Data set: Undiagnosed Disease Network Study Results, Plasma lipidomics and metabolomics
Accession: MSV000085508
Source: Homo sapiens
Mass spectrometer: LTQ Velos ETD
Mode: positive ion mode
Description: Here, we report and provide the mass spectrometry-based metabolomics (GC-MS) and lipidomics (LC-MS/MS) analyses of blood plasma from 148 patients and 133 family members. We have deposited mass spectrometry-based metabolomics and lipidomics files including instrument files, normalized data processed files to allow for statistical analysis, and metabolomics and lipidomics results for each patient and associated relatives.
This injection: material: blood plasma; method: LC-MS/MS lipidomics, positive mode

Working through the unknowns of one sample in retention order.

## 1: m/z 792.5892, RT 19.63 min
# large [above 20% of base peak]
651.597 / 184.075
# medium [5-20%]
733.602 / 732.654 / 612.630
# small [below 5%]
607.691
Likely the lipid PC O-38:6 (C46H82NO7P, [M+H]+). This scan alone may not settle the call.

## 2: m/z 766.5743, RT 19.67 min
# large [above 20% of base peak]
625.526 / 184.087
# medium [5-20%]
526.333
Tentative composition C44H81NO7P+. This scan alone may not settle the call.

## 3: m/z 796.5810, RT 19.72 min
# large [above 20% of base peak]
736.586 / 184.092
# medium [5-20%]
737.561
Tentative composition C45H83NO8P+. This scan alone may not settle the call. Much of the strong signal is not assigned to this ion.
